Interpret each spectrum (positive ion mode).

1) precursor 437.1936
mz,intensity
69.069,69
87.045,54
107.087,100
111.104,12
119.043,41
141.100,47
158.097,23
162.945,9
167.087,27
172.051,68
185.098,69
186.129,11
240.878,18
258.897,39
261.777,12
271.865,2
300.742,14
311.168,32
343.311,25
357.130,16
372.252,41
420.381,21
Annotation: Ion formula probably C24H30NaO6+. A better scan would help confirm this. Some main peaks are unassigned, so the spectrum may be mixed. Retention 2.3 min.

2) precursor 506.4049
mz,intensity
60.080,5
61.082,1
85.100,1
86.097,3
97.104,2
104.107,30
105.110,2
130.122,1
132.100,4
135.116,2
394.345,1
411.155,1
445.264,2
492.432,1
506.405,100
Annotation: Fragments with one fitting formula: 135.116 C10H15+, 104.107 C5H14NO+, 60.080 C3H10N+. Formula candidates: C27H56NO7+ 0.41. Retention 2.3 min.

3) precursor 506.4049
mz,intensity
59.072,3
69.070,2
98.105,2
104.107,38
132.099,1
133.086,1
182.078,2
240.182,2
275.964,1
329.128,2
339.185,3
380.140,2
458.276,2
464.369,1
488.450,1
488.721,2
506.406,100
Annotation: Fragments with one fitting formula: 104.107 C5H14NO+. Formula candidates: C27H56NO7+ 0.27. Retention 2.4 min.

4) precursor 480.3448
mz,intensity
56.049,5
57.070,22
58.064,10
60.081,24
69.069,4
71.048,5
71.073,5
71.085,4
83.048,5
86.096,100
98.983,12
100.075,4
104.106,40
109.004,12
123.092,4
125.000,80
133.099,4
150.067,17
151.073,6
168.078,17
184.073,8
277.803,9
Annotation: Ion C24H51NO6P+, likely [M+H]+ of C24H50NO6P; structure open. Retention 2.4 min.
Peak assignments: 184.073: C5H15NO4P+; 168.078: C5H15NO3P+; 125.000: C2H6O4P+; 109.004: C2H6O3P+; 104.106: C5H14NO+; 98.983: H4O4P+; 86.096: C5H12N+; 71.085: C5H11+; 69.069: C5H9+; 60.081: C3H10N+; 58.064: C3H8N+; 57.070: C4H9+; 56.049: C3H6N+

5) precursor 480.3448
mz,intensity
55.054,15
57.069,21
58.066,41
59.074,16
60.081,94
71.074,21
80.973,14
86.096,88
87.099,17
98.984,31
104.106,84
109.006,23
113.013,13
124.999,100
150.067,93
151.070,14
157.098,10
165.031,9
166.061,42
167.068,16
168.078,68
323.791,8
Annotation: Ion C24H51NO6P+, likely [M+H]+ of C24H50NO6P; structure open. Retention 2.4 min.
Peak assignments: 168.078: C5H15NO3P+; 166.061: C9H10O3+•; 165.031: C5H10O4P+; 124.999: C2H6O4P+; 104.106: C5H14NO+; 98.984: H4O4P+; 86.096: C5H12N+; 80.973: H2O3P+; 60.081: C3H10N+; 58.066: C3H8N+; 57.069: C4H9+; 55.054: C4H7+

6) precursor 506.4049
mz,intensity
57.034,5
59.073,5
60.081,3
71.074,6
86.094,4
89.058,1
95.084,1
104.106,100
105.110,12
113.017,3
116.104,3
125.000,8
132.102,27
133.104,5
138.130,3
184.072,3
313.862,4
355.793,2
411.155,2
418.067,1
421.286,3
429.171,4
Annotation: Fragments with one fitting formula: 132.102 C6H14NO2+, 104.106 C5H14NO+. Formula candidates: C27H56NO7+ 0.38. Retention 2.4 min.

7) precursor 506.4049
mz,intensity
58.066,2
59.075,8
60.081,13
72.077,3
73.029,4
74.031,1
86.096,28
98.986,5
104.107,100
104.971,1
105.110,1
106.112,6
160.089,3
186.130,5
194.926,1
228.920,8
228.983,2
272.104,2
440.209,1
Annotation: Fragments with one fitting formula: 104.107 C5H14NO+, 86.096 C5H12N+, 60.081 C3H10N+. Formula candidates: C27H56NO7+ 0.37. Retention 2.4 min.

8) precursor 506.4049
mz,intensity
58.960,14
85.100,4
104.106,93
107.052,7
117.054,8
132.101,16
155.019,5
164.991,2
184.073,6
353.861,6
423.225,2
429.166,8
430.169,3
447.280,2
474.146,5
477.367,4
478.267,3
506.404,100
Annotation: Fragments with one fitting formula: 117.054 C5H9O3+, 104.106 C5H14NO+. Formula candidates: C27H56NO7+ 0.45. Retention 2.4 min.

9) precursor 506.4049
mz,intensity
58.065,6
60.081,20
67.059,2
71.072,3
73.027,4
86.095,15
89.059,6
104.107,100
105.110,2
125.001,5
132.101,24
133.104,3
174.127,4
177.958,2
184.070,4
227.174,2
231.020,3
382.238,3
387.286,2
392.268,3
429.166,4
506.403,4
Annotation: Fragments with one fitting formula: 104.107 C5H14NO+, 89.059 C4H9O2+, 60.081 C3H10N+, 58.065 C3H8N+. Formula candidates: C27H56NO7+ 0.55. Retention 2.4 min.

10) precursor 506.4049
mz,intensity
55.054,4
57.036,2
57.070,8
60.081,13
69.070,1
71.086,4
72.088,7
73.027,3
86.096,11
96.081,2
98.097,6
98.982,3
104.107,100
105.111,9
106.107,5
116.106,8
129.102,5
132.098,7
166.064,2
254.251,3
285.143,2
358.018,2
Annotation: Fragments with one fitting formula: 104.107 C5H14NO+, 98.097 C6H12N+, 86.096 C5H12N+, 60.081 C3H10N+, 57.070 C4H9+. Retention 2.4 min.

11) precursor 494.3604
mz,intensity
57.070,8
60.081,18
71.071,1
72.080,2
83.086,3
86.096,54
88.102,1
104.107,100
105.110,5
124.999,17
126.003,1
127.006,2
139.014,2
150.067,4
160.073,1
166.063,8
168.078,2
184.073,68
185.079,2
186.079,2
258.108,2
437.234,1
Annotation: Probably LPC O-17:1, C25H52NO6P, as [M+H]+. Retention 2.4 min.
Peak assignments: 184.073: C5H15NO4P+; 166.063: C5H13NO3P+; 124.999: C2H6O4P+; 104.107: C5H14NO+; 86.096: C5H12N+; 60.081: C3H10N+; 57.070: C4H9+

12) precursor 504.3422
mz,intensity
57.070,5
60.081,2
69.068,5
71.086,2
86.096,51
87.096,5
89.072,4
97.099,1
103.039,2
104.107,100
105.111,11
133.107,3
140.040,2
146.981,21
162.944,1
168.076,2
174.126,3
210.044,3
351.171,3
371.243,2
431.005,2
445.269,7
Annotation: Probably LPC O-16:0, C24H52NO6P, as [M+Na]+. Retention 2.4 min.
Peak assignments: 445.269: C21H43NaO6P+ (C3H9N lost); 146.981: C2H5NaO4P+; 104.107: C5H14NO+; 86.096: C5H12N+; 57.070: C4H9+

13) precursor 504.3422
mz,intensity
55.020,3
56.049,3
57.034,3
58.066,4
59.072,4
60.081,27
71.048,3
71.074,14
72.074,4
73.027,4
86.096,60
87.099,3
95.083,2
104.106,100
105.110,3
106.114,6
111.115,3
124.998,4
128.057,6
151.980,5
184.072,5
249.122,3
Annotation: Probably LPC O-16:0, C24H52NO6P, as [M+Na]+. Retention 2.4 min.
Peak assignments: 104.106: C5H14NO+; 86.096: C5H12N+; 60.081: C3H10N+; 58.066: C3H8N+

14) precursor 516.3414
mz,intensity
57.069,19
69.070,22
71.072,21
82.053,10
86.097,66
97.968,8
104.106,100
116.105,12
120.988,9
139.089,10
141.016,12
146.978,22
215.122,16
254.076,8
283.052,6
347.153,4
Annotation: Ion formula probably C25H52NNaO6P+. This ion alone may not settle the call. Retention 2.5 min.
Peak assignments: 254.076: C6H18NNaO6P+; 104.106: C5H14NO+; 86.097: C5H12N+; 69.070: C5H9+; 57.069: C4H9+

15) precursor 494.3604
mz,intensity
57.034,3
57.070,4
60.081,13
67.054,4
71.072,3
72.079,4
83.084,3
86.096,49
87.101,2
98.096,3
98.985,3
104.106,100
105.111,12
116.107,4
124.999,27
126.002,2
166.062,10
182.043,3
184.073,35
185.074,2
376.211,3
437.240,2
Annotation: Probably LPC O-17:1, C25H52NO6P, as [M+H]+. Retention 2.6 min.
Peak assignments: 184.073: C5H15NO4P+; 166.062: C5H13NO3P+; 124.999: C2H6O4P+; 104.106: C5H14NO+; 86.096: C5H12N+; 60.081: C3H10N+

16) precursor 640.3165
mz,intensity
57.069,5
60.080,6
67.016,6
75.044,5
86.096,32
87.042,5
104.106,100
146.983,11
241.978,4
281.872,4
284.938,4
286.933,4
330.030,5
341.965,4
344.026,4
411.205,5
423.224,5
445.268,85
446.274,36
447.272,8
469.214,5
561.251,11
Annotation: Fragments with one fitting formula: 104.106 C5H14NO+, 86.096 C5H12N+, 75.044 C3H7O2+, 60.080 C3H10N+, 57.069 C4H9+. Retention 2.6 min.

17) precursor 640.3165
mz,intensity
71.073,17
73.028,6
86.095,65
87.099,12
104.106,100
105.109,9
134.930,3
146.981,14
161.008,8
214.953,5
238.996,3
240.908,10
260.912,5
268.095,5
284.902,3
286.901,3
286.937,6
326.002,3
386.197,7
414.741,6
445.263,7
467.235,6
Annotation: Fragments with one fitting formula: 104.106 C5H14NO+, 86.095 C5H12N+, 73.028 C3H5O2+. Retention 2.6 min.

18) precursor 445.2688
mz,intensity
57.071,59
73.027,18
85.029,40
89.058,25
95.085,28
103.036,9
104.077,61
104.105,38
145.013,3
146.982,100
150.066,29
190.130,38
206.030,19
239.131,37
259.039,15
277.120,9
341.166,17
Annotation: Fragments with one fitting formula: 95.085 C7H11+, 57.071 C4H9+. Retention 2.6 min.

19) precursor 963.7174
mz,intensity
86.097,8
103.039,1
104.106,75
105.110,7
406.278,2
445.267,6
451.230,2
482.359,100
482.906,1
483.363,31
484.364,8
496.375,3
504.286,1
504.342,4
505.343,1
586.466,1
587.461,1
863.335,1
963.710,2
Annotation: Ion formula probably C48H105N2O12P2+. Retention 2.7 min.
Peak assignments: 963.710: C48H105N2O12P2+ (precursor); 504.342: C26H51NO6P+; 104.106: C5H14NO+; 86.097: C5H12N+

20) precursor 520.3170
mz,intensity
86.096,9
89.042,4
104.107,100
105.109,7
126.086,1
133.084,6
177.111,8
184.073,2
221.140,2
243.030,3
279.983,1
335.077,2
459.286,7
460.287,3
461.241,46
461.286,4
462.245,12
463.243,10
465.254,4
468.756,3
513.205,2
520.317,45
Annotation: Losses from the precursor: C3H9N to 461.241. Fragments with one fitting formula: 104.107 C5H14NO+, 86.096 C5H12N+. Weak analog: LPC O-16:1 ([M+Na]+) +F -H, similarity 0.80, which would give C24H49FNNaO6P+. Retention 2.7 min.

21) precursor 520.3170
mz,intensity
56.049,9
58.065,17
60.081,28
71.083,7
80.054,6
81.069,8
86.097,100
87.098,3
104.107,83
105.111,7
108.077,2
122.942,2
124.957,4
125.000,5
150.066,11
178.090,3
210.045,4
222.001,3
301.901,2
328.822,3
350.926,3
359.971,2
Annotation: Tentatively the lipid LPC O-16:0 (C24H52NO6P, [M+K]+). This ion alone may not settle the call. Retention 2.7 min.
Peak assignments: 150.066: C9H10O2+•; 104.107: C5H14NO+; 86.097: C5H12N+; 81.069: C6H9+; 60.081: C3H10N+; 58.065: C3H8N+; 56.049: C3H6N+

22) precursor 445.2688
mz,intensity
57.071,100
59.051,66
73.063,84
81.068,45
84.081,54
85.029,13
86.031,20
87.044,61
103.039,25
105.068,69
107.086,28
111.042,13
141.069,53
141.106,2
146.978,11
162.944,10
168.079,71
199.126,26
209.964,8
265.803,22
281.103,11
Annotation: Fragments with one fitting formula: 141.069 C11H9+, 107.086 C8H11+, 103.039 C4H7O3+, 87.044 C4H7O2+, 85.029 C4H5O2+, 84.081 C5H10N+. Retention 2.7 min.

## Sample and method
Organism: Tunicata
Instrument: 6545 Q-TOF LC/MS
Preparation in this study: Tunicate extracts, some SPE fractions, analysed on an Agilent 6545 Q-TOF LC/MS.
Method: Agilent 6545 Q-TOF LC/MS
Material: tunicate
Data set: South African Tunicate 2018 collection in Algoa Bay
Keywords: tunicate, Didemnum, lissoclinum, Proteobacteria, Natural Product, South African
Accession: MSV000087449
